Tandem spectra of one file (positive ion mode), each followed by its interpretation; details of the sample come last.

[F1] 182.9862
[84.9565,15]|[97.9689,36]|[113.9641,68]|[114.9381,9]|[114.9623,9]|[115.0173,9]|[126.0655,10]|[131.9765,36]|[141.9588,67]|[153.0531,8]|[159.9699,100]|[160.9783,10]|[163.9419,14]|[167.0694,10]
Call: Reads as inorganic or metal-containing ion. Elutes at 82 s.

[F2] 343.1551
[77.0380,10] C6H5+|[98.9736,8]|[105.0330,74] C7H5O+|[106.0270,5]|[149.0651,6]|[163.0758,100] C10H11O2+ (C10H12O3 lost)|[164.0770,8]|[165.0674,5]|[166.9596,5]|[183.0885,6]|[219.0376,5]|[253.0594,5]|[255.0325,5]|[341.1242,5]
Call: Likely Di(propylene glycol) dibenzoate, CC(COCC(C)OC(=O)c1ccccc1)OC(=O)c1ccccc1 or a close isomer (C20H22O5, [M+H]+). Elutes at 88 s.
Ranked candidates for C20H22O5 [M+H]+: Di(propylene glycol) dibenzoate, CC(COCC(C)OC(=O)c1ccccc1)OC(=O)c1ccccc1 (0.42) | 3-(2-benzoyloxypropoxy)propyl benzoate, CC(COCCCOC(=O)c1ccccc1)OC(=O)c1ccccc1 (0.13) | 2-(2-benzoyloxypropoxy)propyl benzoate, CC(COC(=O)c1ccccc1)OCC(C)OC(=O)c1ccccc1 (0.12) | 3-(3-benzoyloxypropoxy)propyl benzoate, O=C(OCCCOCCCOC(=O)c1ccccc1)c1ccccc1 (0.11) | other (0.22)

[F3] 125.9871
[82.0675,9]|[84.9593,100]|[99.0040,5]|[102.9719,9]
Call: Reads as calcium adduct ion (CaC3H4NO2+). Elutes at 95 s.

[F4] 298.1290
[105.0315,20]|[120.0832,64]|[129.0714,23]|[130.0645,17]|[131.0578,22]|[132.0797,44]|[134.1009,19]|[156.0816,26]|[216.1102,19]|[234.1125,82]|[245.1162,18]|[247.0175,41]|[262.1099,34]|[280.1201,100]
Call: The ion is C14H20NO6+. Elutes at 89 s.

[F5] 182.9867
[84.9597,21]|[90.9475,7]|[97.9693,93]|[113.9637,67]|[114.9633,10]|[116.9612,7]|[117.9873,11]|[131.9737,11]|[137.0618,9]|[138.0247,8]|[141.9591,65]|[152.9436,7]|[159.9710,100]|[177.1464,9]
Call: Reads as inorganic or metal-containing ion. Elutes at 95 s.

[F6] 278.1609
[88.0359,15]|[98.0963,23] C6H12N+ (C6H12O6 lost)|[112.0802,12]|[135.0865,13]|[141.0968,12]|[150.0235,14]|[179.0065,14]|[195.1067,13]|[214.1458,75] C11H20NO3+ (CH2O2 + H2O lost)|[222.9623,14]|[242.1394,35] C12H20NO4+ (2 H2O lost)|[249.0650,15]|[260.1494,100] C12H22NO5+ (H2O lost)|[261.1552,17]
Call: Ion formula probably C12H24NO6+. Elutes at 86 s.
Ranked candidates for C12H23NO6 [M+H]+: O=C(O)CCCCCN1CC(O)C(O)C(O)C1CO (0.14) | other (0.86)

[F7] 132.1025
[84.0156,10]|[84.9592,28]|[86.0962,100] C5H12N+ (CH2O2 lost)|[90.0254,7]|[97.0293,6]|[100.9906,7]|[105.0685,6]|[112.0299,8]|[114.0568,11]|[114.9483,5]|[132.1052,25]
Call: C6H14NO2+; most likely C6H13NO2 as [M+H]+. No structure assigned. A better scan would help confirm this. Elutes at 89 s.
Ranked candidates for C6H13NO2 [M+H]+: Leucine, CC(C)CC(N)C(=O)O (0.43) | Isoleucine, CCC(C)C(N)C(=O)O (0.07) | other (0.50)

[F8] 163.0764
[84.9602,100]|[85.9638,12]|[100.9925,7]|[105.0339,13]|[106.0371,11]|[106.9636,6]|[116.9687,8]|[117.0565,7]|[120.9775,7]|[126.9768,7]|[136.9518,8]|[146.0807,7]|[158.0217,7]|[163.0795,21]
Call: Ion formula probably C10H11O2+. A better scan would help confirm this. Some main peaks are unassigned, so the spectrum may be mixed. Elutes at 81 s.

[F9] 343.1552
[79.0555,6] C6H7+|[84.9591,4]|[96.0884,5]|[105.0340,92] C7H5O+|[112.9950,4]|[149.0627,5]|[162.8359,6]|[163.0431,8]|[163.0750,100] C10H11O2+ (C10H12O3 lost)|[164.0774,12]|[167.0735,5]|[197.0105,9]|[215.0074,9]|[341.1227,9]
Call: Tentatively Di(propylene glycol) dibenzoate, CC(COCC(C)OC(=O)c1ccccc1)OC(=O)c1ccccc1 or a related isomer (C20H22O5, [M+H]+). A better scan would help confirm this. Elutes at 81 s.
Ranked candidates for C20H22O5 [M+H]+: Di(propylene glycol) dibenzoate, CC(COCC(C)OC(=O)c1ccccc1)OC(=O)c1ccccc1 (0.39) | 2-(2-benzoyloxypropoxy)propyl benzoate, CC(COC(=O)c1ccccc1)OCC(C)OC(=O)c1ccccc1 (0.21) | 3-(3-benzoyloxypropoxy)propyl benzoate, O=C(OCCCOCCCOC(=O)c1ccccc1)c1ccccc1 (0.09) | other (0.31)

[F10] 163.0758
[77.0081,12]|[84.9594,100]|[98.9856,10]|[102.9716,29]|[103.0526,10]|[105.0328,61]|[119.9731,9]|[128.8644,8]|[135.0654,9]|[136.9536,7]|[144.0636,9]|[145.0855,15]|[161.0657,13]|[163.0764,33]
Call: Ion formula probably C10H11O2+. A better scan would help confirm this. Some main peaks are unassigned, so the spectrum may be mixed. Elutes at 94 s.

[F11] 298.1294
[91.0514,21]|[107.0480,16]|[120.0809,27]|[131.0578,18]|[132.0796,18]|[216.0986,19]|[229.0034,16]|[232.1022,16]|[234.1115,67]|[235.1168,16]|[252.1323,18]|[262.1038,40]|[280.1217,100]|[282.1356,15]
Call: Ion formula probably C14H20NO6+. Elutes at 88 s.

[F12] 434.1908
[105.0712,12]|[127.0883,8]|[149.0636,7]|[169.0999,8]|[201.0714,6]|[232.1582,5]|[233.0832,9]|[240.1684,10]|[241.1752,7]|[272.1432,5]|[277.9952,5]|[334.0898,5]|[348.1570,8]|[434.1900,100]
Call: Low-mass fragments fit 105.0712 C8H9+. No formula scored well. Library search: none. Elutes at 95 s.

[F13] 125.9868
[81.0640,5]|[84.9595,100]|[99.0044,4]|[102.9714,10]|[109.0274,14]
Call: Reads as calcium adduct ion (CaC3H4NO2+). Elutes at 92 s.

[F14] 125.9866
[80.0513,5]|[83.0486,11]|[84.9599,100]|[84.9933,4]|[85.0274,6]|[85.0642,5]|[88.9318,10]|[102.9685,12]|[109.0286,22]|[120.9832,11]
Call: Reads as calcium adduct ion (CaC3H4NO2+). Elutes at 94 s.

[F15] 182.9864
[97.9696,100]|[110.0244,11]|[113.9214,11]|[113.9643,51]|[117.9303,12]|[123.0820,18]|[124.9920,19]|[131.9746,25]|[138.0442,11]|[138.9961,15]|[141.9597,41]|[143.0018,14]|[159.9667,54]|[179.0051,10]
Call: Reads as inorganic or metal-containing ion. A better scan would help confirm this. Elutes at 89 s.

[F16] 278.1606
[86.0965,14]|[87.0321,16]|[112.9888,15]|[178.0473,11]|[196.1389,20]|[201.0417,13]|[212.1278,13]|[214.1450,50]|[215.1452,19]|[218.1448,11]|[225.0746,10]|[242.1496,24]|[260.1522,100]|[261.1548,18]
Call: The ion is C12H24NO6+. A better scan would help confirm this. Elutes at 86 s.

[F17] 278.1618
[86.0929,16]|[87.0308,23]|[119.0037,21]|[131.0033,15]|[145.0741,40]|[152.9551,18]|[214.1460,58] C11H20NO3+ (CH2O2 + H2O lost)|[216.1580,17]|[232.1496,22]|[242.1388,56] C12H20NO4+ (2 H2O lost)|[260.1519,100] C12H22NO5+ (H2O lost)|[261.1539,14]|[263.1440,17]|[278.1644,14]
Call: Ion formula probably C12H24NO6+. A better scan would help confirm this. Elutes at 85 s.
Ranked candidates for C12H23NO6 [M+H]+: O=C(O)CCCCCN1CC(O)C(O)C(O)C1CO (0.10) | CC(C)(CNC(=O)C(O)C(C)(C)CO)C(O)C(=O)O (0.03) | other (0.87)

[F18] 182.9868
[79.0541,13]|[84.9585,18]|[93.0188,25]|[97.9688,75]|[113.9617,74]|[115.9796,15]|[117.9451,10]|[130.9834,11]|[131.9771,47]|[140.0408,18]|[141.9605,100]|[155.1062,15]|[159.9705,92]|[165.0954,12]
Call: Reads as inorganic or metal-containing ion. Elutes at 96 s.

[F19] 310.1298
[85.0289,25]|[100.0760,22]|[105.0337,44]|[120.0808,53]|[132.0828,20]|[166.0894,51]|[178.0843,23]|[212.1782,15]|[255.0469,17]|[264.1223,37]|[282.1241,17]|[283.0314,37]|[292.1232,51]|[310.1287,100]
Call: Ion formula probably C15H20NO6+. Elutes at 81 s.

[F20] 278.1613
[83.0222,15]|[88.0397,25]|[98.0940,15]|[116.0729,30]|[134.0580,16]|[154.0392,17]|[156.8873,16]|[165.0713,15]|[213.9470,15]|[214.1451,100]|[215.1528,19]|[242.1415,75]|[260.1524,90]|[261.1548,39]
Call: The ion is C12H24NO6+. A better scan would help confirm this. Elutes at 82 s.

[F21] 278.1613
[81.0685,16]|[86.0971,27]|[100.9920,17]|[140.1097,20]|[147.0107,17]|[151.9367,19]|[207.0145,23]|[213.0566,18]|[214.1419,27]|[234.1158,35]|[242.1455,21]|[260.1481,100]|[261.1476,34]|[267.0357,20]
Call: Ion formula probably C12H24NO6+. A better scan would help confirm this. Some main peaks are unassigned, so the spectrum may be mixed. Elutes at 94 s.

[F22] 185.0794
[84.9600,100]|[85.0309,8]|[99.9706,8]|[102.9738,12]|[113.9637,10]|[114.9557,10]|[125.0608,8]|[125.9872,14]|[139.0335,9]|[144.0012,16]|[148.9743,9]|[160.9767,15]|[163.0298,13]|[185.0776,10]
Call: Ion formula probably C7H14NaO4+. The call may need more than this one scan. Some main peaks are unassigned, so the spectrum may be mixed. Elutes at 83 s.

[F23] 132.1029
[84.9609,10]|[86.0960,100] C5H12N+ (CH2O2 lost)|[90.9458,8]|[113.0448,5]|[113.0613,9]|[114.0120,8]|[132.1053,25]
Call: Tentatively Leucine, CC(C)CC(N)C(=O)O or a related isomer (C6H13NO2, [M+H]+). Elutes at 80 s.
Ranked candidates for C6H13NO2 [M+H]+: Leucine, CC(C)CC(N)C(=O)O (0.61) | Isoleucine, CCC(C)C(N)C(=O)O (0.06) | other (0.33)

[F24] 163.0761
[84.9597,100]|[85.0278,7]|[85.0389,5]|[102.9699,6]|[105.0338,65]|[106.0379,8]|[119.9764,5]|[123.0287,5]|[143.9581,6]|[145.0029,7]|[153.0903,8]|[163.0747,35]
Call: The ion is C10H11O2+. Possibly formed in the source. Elutes at 91 s.

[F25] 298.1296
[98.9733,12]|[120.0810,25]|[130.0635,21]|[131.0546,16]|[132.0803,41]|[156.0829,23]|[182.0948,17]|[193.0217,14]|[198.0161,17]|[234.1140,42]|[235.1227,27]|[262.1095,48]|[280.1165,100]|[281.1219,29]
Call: Ion formula probably C14H20NO6+. Elutes at 90 s.

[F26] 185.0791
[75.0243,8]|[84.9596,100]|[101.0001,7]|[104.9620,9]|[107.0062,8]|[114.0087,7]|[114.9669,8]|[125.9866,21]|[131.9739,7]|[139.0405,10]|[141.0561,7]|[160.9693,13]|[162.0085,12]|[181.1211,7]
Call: Low-mass fragments fit 141.0561 C7H9O3+, 139.0405 C7H7O3+. No formula scored well. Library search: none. Elutes at 93 s.

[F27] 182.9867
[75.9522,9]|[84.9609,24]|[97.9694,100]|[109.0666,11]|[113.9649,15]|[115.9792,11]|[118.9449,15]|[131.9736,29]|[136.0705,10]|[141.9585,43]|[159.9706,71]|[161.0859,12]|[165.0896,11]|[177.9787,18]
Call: Reads as inorganic or metal-containing ion. Elutes at 90 s.

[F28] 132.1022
[74.9737,6]|[84.9593,43]|[86.0971,100] C5H12N+ (CH2O2 lost)|[87.0997,7]|[101.0612,10] C5H9O2+ (CH5N lost)|[113.0571,6]|[113.9593,5]|[114.9468,7]|[115.9801,5]|[132.1016,33] C6H14NO2+ (precursor)
Call: Tentatively Leucine, CC(C)CC(N)C(=O)O or a related isomer (C6H13NO2, [M+H]+). Elutes at 87 s.
Ranked candidates for C6H13NO2 [M+H]+: Leucine, CC(C)CC(N)C(=O)O (0.58) | Isoleucine, CCC(C)C(N)C(=O)O (0.07) | other (0.35)

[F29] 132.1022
[79.0080,4]|[84.9593,6]|[86.0965,100] C5H12N+ (CH2O2 lost)|[87.1005,11]|[102.9713,4]|[113.0598,10]|[116.0401,5]|[122.0365,6]|[132.1052,22]
Call: Tentatively Leucine, CC(C)CC(N)C(=O)O or a related isomer (C6H13NO2, [M+H]+). Likely class: Carboxylic acids and derivatives. A better scan would help confirm this. Elutes at 87 s.
Ranked candidates for C6H13NO2 [M+H]+: Leucine, CC(C)CC(N)C(=O)O (0.57) | Isoleucine, CCC(C)C(N)C(=O)O (0.05) | other (0.38)

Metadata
Species: Homo sapiens
Instrument: maXis
Sample: clinical group: born by C-section; treatment: antibiotic use within <1 week; material: stool; extract: 90% EtOH
Project: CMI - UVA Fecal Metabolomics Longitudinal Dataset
